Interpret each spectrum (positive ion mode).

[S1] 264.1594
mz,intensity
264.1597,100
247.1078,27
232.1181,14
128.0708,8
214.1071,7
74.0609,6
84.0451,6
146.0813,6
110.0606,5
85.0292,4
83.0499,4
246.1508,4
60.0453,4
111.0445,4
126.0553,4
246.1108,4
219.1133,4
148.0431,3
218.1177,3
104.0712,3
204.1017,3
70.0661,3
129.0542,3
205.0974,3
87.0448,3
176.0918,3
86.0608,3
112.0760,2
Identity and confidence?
The ion is C15H22NO3+. Retention 2.2 min.
Peaks:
  60.0453 C2H6NO+
  70.0661 C4H8N+
  74.0609 C3H8NO+
  83.0499 C5H7O+
  84.0451 C4H6NO+
  85.0292 C4H5O2+
  86.0608 C4H8NO+
  87.0448 C4H7O2+
  104.0712 C4H10NO2+
  110.0606 C6H8NO+
  111.0445 C6H7O2+
  112.0760 C6H10NO+
  126.0553 C6H8NO2+
  128.0708 C6H10NO2+
  129.0542 C6H9O3+
  146.0813 C6H12NO3+
  204.1017 C12H14NO2+ (loss of C3H8O)
  218.1177 C13H16NO2+ (loss of C2H6O)
  264.1597 precursor

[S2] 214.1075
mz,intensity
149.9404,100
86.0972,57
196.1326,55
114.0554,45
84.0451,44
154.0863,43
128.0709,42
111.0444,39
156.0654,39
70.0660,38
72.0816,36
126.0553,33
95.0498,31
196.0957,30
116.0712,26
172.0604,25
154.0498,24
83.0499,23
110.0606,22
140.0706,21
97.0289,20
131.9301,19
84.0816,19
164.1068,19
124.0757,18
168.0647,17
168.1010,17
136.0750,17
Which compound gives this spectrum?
The ion is C10H16NO4+. Possibly formed in the source. Retention 2.2 min.
Peaks:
  70.0660 C4H8N+
  72.0816 C4H10N+
  83.0499 C5H7O+
  84.0451 C4H6NO+
  84.0816 C5H10N+
  86.0972 C5H12N+
  95.0498 C6H7O+
  97.0289 C5H5O2+
  110.0606 C6H8NO+
  111.0444 C6H7O2+
  114.0554 C5H8NO2+
  116.0712 C5H10NO2+ (loss of C5H6O2)
  124.0757 C7H10NO+ (loss of C3H6O3)
  126.0553 C6H8NO2+ (loss of C4H8O2)
  128.0709 C6H10NO2+ (loss of C4H6O2)
  140.0706 C7H10NO2+ (loss of C3H6O2)
  154.0498 C7H8NO3+ (loss of C3H8O)
  154.0863 C8H12NO2+ (loss of C2H4O2)
  156.0654 C7H10NO3+ (loss of C3H6O)
  172.0604 C7H10NO4+ (loss of C3H6)

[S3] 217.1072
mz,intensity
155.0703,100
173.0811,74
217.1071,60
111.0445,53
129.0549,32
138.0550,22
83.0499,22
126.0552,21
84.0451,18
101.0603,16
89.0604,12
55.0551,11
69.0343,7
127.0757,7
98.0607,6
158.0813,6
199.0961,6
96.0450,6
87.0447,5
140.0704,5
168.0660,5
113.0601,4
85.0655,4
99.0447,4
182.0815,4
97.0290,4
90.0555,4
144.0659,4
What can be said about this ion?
Tentatively Lactone G (AA-DEG), O=C1CCCCC(=O)OCCOCCO1 or a related isomer (C10H16O5, [M+H]+). Retention 2.2 min.
Peaks:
  55.0551 C4H7+
  69.0343 C4H5O+
  83.0499 C5H7O+
  85.0655 C5H9O+
  87.0447 C4H7O2+
  89.0604 C4H9O2+
  99.0447 C5H7O2+
  101.0603 C5H9O2+
  111.0445 C6H7O2+
  113.0601 C6H9O2+
  127.0757 C7H11O2+ (loss of C3H6O3)
  129.0549 C6H9O3+ (loss of C4H8O2)
  155.0703 C8H11O3+ (loss of C2H6O2)
  173.0811 C8H13O4+ (loss of C2H4O)
  217.1071 precursor
Structure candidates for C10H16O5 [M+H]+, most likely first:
  0.40 Lactone G (AA-DEG), O=C1CCCCC(=O)OCCOCCO1
  0.60 other

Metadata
Source given for the study: environmental samples
Study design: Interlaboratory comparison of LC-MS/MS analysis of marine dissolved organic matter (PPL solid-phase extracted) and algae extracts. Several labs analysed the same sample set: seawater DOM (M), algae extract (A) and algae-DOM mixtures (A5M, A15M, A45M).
Run details: material: marine dissolved organic matter, PPL extract; extract: PPL solid-phase extraction; method: laboratory 12
Data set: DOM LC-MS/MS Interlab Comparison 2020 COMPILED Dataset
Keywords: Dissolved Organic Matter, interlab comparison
